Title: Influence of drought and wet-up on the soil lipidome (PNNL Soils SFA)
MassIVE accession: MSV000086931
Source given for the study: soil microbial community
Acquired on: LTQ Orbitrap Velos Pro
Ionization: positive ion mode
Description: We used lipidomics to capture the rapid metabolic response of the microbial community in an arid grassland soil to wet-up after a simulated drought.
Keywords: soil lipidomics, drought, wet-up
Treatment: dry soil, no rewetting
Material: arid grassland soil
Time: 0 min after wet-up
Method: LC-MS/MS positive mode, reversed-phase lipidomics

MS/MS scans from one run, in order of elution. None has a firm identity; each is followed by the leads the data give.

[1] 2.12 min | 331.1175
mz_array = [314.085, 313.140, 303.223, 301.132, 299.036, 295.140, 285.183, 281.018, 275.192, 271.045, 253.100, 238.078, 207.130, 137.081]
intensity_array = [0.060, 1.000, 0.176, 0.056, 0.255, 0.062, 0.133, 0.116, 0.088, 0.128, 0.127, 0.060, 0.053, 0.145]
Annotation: Ion formula probably C18H19O6+. This scan alone may not settle the call. Much of the strong signal is not assigned to this ion.

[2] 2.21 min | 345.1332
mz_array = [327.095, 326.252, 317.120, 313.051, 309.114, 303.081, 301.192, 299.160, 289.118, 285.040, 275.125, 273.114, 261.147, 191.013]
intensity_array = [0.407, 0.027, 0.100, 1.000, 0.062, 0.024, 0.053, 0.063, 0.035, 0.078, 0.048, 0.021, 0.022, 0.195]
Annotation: Composition C19H21O6+; not identified further. This scan alone may not settle the call. Much of the strong signal is not assigned to this ion.

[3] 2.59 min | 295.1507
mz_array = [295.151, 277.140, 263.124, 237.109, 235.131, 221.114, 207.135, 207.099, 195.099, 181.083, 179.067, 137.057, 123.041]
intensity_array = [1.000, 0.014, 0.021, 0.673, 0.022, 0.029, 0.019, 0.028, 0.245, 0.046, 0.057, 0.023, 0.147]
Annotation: Ion C14H24NaO5+, likely [M+Na]+ of C14H24O5; structure open. (p = 0.72).
Peak assignments: m/z 295.151 C14H24NaO5+ (precursor); m/z 237.109 C11H18NaO4+; m/z 221.114 C11H18NaO3+; m/z 207.099 C10H16NaO3+; m/z 195.099 C9H16NaO3+; m/z 181.083 C8H14NaO3+; m/z 179.067 C8H12NaO3+; m/z 123.041 C5H8NaO2+

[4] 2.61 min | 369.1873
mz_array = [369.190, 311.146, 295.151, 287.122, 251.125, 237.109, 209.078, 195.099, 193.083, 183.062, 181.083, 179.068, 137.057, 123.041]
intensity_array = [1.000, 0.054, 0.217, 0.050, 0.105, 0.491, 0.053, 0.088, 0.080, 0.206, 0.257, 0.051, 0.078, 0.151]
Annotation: Candidate ion formulas, none certain: C17H30NaO7+ (93% of fragment height).

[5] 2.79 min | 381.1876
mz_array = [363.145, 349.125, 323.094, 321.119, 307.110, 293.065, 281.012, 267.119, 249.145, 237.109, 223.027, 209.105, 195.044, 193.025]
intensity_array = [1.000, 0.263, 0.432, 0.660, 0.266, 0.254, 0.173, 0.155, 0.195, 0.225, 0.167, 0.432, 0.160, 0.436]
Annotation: Composition C18H30NaO7+; not identified further. This scan alone may not settle the call. Much of the strong signal is not assigned to this ion.

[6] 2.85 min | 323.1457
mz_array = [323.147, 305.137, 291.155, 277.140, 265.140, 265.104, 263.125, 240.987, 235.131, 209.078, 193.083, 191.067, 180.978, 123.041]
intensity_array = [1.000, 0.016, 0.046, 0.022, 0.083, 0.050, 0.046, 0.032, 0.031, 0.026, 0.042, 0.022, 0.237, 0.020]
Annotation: Ion formula probably C15H24NaO6+.

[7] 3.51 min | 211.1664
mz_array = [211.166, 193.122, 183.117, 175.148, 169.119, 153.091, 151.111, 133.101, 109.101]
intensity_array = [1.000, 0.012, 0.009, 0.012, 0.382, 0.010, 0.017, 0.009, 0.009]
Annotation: Precursor loses C3H6 to 169.119.

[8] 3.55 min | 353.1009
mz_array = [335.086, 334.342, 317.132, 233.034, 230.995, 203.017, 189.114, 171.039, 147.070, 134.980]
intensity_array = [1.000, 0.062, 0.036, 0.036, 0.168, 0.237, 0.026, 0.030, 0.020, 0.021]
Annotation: Composition C20H17O6+; not identified further. This scan alone may not settle the call.
